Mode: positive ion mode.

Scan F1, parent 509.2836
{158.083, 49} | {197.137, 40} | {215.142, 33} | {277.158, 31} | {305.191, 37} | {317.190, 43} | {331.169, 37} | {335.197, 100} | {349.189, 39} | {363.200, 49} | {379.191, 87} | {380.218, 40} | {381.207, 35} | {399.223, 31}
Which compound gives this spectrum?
Formula: undetermined. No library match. It comes off at 3.7 min.

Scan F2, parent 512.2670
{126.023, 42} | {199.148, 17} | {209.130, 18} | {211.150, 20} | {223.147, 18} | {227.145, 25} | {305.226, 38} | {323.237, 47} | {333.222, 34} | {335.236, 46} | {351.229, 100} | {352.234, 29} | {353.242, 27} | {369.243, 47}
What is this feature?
Likely formula C26H41NO7S ([M+H]+, ion C26H42NO7S+). Class: Steroids and steroid derivatives. A better scan would help confirm this. Estimated probability 0.72. It comes off at 3.7 min.
Peak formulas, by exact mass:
  m/z 126.023 C2H8NO3S+
  m/z 199.148 C15H19+
  m/z 211.150 C13H23S+
  m/z 223.147 C17H19+
  m/z 335.236 C24H31O+
  m/z 351.229 C24H31O2+
Possible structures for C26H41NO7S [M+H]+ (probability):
  CC(CCC(=O)NCCS(=O)(=O)O)C1CCC2C3C(=O)CC4CC(O)CCC4(C)C3CC(=O)C12C (in silico), p=10%
  none of these, p=90%

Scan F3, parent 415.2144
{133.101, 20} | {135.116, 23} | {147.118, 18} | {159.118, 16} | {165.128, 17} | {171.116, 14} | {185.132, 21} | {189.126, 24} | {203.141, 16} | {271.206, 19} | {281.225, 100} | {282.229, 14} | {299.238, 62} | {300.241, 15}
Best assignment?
Small ions: 165.128 C11H17O+, 133.101 C10H13+. Tentative formulas, best first: C22H31N4O2S+ (100% of fragment height). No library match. It comes off at 3.7 min.

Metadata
Source given for the study: animalia
Mass spectrometer: maXis
Preparation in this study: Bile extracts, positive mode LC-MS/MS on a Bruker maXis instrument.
Material: bile
Method: positive mode LC-MS/MS, maXis
Dataset: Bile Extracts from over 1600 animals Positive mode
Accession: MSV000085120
